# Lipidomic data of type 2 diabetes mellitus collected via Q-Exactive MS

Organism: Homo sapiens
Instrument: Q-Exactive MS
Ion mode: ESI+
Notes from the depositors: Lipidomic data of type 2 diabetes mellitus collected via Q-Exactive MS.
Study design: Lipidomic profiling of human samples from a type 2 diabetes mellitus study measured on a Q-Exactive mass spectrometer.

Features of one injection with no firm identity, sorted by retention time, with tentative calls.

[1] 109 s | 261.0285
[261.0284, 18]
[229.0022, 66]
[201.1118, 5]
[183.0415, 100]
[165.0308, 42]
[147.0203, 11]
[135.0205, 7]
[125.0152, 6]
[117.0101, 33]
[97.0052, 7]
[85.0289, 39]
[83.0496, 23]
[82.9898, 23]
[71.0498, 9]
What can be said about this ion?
Probably not a sample metabolite as such: calcium adduct ion, CaC8H13O7+. Confidence 0.67.

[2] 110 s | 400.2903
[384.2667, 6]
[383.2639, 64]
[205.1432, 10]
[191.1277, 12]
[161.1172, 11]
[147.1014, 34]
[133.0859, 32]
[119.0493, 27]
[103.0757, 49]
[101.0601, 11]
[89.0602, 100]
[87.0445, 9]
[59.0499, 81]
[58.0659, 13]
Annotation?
Ion C18H42NO8+, likely [M+NH4]+ of C18H38O8; structure open. Class: Organooxygen compounds. Confidence 0.81.
Assigned peaks: 383.2639 C18H39O8+; 205.1432 C10H21O4+; 191.1277 C9H19O4+; 161.1172 C8H17O3+; 147.1014 C7H15O3+; 133.0859 C6H13O3+; 119.0493 C8H7O+; 103.0757 C5H11O2+; 101.0601 C5H9O2+; 89.0602 C4H9O2+; 87.0445 C4H7O2+; 59.0499 C3H7O+

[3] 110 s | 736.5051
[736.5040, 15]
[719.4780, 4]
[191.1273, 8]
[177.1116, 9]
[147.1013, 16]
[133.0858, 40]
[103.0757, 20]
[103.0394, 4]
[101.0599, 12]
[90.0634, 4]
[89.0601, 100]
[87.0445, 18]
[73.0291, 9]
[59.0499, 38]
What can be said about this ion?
By mass alone: 133.0858 C6H13O3+, 103.0757 C5H11O2+, 101.0599 C5H9O2+, 89.0601 C4H9O2+, 87.0445 C4H7O2+, 73.0291 C3H5O2+. Commonly read as 133.0858 (polyethylene glycol unit), 89.0601 (polyethylene glycol unit), though other structures fit.

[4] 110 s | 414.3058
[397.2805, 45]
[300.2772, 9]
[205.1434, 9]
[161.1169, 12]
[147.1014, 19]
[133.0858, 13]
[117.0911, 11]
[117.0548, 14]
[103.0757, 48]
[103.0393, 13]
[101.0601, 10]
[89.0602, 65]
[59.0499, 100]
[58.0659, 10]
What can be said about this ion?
Ion C19H44NO8+, likely [M+NH4]+ of C19H40O8; structure open. Class: Organooxygen compounds. Confidence 0.88.
Chance of each structure for C19H40O8 [M+NH4]+: 0.23 CCCCOCCOCCOCCOCCOCCOCCOCCOC; 0.77 other
Assigned peaks: 397.2805 C19H41O8+; 205.1434 C10H21O4+; 161.1169 C8H17O3+; 147.1014 C7H15O3+; 133.0858 C6H13O3+; 117.0911 C6H13O2+; 117.0548 C5H9O3+; 103.0757 C5H11O2+; 103.0393 C4H7O3+; 101.0601 C5H9O2+; 89.0602 C4H9O2+; 59.0499 C3H7O+

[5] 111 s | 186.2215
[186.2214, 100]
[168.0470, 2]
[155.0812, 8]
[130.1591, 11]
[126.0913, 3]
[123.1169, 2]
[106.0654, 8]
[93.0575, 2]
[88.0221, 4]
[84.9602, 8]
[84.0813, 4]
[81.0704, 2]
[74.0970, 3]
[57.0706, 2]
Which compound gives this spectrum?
Ion formula C12H28N+; adduct and structure open.

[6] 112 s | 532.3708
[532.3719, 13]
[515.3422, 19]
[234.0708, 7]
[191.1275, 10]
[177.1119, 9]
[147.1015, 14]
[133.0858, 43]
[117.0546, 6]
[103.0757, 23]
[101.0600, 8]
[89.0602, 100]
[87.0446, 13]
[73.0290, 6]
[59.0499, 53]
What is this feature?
Ion C24H54NO11+, likely [M+NH4]+ of C24H50O11; structure open. Class: Organooxygen compounds. Confidence 0.87.
Chance of each structure for C24H50O11 [M+NH4]+: 0.17 COCCOCCOCCOCCOCCOCCOCCOCCOCCOCCOC(C)C; 0.83 other
Assigned peaks: 532.3719 C24H54NO11+ (precursor); 191.1275 C9H19O4+; 177.1119 C8H17O4+; 147.1015 C7H15O3+; 133.0858 C6H13O3+; 117.0546 C5H9O3+; 103.0757 C5H11O2+; 101.0600 C5H9O2+; 89.0602 C4H9O2+; 87.0446 C4H7O2+; 73.0290 C3H5O2+; 59.0499 C3H7O+

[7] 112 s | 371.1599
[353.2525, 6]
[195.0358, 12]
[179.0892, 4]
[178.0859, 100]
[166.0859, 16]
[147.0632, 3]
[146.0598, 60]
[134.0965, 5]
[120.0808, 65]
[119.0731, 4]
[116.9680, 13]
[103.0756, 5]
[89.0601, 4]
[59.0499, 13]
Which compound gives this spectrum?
Likely COC(=O)NC(Cc1ccccc1)C(=O)NC(Cc1ccccc1)C(=O)O or a close isomer (C20H22N2O5, [M+H]+). Confidence 0.76.
Chance of each structure for C20H22N2O5 [M+H]+: 0.76 COC(=O)NC(Cc1ccccc1)C(=O)NC(Cc1ccccc1)C(=O)O; 0.24 other
Assigned peaks: 178.0859 C10H12NO2+; 166.0859 C9H12NO2+; 146.0598 C9H8NO+; 134.0965 C9H12N+; 120.0808 C8H10N+; 103.0756 C5H11O2+; 59.0499 C3H7O+

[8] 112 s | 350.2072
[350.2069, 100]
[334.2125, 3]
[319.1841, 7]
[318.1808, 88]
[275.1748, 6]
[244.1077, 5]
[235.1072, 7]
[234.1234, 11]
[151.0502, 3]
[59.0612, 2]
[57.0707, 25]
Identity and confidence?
Ion C18H28N3O4+, likely [M+H]+ of C18H27N3O4; structure open.
